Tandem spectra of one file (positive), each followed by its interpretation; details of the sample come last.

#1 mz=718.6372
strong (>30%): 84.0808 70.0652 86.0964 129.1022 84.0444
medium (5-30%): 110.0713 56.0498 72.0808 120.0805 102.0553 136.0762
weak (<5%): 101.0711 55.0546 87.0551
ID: Low-mass fragments fit 136.0762 C8H10NO+, 129.1022 C6H13N2O+, 120.0805 C8H10N+, 110.0713 C5H8N3+, 102.0553 C4H8NO2+, 86.0964 C5H12N+, 84.0808 C5H10N+, 84.0444 C4H6NO+, 72.0808 C4H10N+, 70.0652 C4H8N+, 56.0498 C3H6N+. Commonly read as 110.0713 (histidine immonium), 86.0964 (leucine or isoleucine immonium), 84.0808 (lysine or pipecolate immonium), though other structures fit. No formula scored well. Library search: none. RT = 376 s

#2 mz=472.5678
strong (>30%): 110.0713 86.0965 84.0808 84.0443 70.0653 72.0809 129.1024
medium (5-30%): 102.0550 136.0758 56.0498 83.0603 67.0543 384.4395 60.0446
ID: Low-mass fragments fit 136.0758 C8H10NO+, 129.1024 C6H13N2O+, 110.0713 C5H8N3+, 102.0550 C4H8NO2+, 86.0965 C5H12N+, 84.0808 C5H10N+, 84.0443 C4H6NO+, 83.0603 C4H7N2+, 72.0809 C4H10N+, 70.0653 C4H8N+, 67.0543 C5H7+, 60.0446 C2H6NO+, 56.0498 C3H6N+. Commonly read as 110.0713 (histidine immonium), 86.0965 (leucine or isoleucine immonium), 84.0808 (lysine or pipecolate immonium), though other structures fit. No formula scored well. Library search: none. RT = 364 s

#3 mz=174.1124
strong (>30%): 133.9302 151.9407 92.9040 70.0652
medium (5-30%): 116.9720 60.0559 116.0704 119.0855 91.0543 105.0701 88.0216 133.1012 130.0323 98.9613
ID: C8H16NO3+; most likely C8H15NO3 as [M+H]+. No structure assigned. Some main peaks are unassigned, so the spectrum may be mixed. RT = 351 s

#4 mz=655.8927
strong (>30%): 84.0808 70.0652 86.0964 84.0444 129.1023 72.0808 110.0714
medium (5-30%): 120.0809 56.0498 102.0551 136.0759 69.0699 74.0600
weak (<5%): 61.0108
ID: Low-mass fragments fit 136.0759 C8H10NO+, 129.1023 C6H13N2O+, 120.0809 C8H10N+, 110.0714 C5H8N3+, 102.0551 C4H8NO2+, 86.0964 C5H12N+, 84.0808 C5H10N+, 84.0444 C4H6NO+, 74.0600 C3H8NO+, 72.0808 C4H10N+, 70.0652 C4H8N+, 69.0699 C5H9+, 56.0498 C3H6N+. Commonly read as 120.0809 (phenylalanine immonium), 110.0714 (histidine immonium), 86.0964 (leucine or isoleucine immonium), though other structures fit. No formula scored well. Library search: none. RT = 372 s

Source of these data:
Sample origin: Mus musculus
Mass spectrometer: Q Exactive
Study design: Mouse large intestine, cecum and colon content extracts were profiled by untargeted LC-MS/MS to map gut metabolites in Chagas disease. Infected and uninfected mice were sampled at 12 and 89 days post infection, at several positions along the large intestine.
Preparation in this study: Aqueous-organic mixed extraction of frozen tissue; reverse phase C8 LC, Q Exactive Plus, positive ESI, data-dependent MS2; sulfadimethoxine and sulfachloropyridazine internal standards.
Material: large intestine tissue
Setting: 2.5 cm from anus
Health: Chagas disease
Time: 89 days post infection
Method: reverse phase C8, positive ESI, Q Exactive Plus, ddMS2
Treatment: Trypanosoma cruzi infection
Dataset: Mice GIMap Large-Intestine Positive
